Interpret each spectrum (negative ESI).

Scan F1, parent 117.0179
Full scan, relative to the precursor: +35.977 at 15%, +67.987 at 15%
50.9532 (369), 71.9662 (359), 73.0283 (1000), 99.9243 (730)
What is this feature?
Reads as inorganic or metal-containing ion. Retention 10.5 min. Collision energy 30.

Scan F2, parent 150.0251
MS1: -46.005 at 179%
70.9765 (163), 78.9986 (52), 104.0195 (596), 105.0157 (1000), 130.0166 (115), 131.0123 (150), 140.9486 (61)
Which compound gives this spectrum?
Neutral losses: HF to 130.0166, CH2O2 to 104.0195. Retention 10.5 min. Collision energy 30.

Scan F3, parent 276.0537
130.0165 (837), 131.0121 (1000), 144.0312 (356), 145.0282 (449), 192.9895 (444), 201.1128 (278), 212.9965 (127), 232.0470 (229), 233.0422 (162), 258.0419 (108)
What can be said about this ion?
Neutral losses: H2O to 258.0419. Candidate ion formulas, none certain: C13H11ClN3O2- 0.25. Retention 10.7 min. Collision energy 30.

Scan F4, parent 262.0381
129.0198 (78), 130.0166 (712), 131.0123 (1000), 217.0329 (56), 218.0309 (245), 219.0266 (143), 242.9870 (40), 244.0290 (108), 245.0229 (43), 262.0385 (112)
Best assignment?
Reads as metal adduct ion. Retention 11.0 min. Collision energy 30.

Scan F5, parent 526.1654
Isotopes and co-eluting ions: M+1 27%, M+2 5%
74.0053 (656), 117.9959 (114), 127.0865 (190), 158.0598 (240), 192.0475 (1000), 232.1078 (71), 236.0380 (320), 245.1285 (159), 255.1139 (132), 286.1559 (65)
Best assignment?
Ion C26H28N3O7S-, likely [M-H]- of C26H29N3O7S; structure open. Retention 11.0 min. Collision energy 30.

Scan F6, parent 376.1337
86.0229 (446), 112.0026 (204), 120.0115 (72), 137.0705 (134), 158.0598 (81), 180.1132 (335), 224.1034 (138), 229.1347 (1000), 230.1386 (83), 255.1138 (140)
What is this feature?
Unknown. Retention 11.0 min. Collision energy 30.

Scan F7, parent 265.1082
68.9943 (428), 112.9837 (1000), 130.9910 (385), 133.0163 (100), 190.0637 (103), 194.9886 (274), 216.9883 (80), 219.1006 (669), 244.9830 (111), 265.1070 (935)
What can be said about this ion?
Neutral losses: CH2O2 to 219.1006. Tentative composition C14H17O5-. Some main peaks are unassigned, so the spectrum may be mixed. The spectrum may be mixed. Retention 11.1 min. Collision energy 30.

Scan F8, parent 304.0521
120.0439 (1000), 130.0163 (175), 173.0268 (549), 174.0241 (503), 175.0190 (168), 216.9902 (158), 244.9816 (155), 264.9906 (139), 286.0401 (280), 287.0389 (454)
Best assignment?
Neutral losses: H2O to 286.0401. Retention 11.3 min. Collision energy 30.

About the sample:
Species: Homo sapiens
Instrument: Agilent 6545 QTOF
Genotype: KDM2B knockdown (shKDM2B)
Extract: 80% methanol
Strain: MDA-MB-231
Material: breast cancer cells
Sample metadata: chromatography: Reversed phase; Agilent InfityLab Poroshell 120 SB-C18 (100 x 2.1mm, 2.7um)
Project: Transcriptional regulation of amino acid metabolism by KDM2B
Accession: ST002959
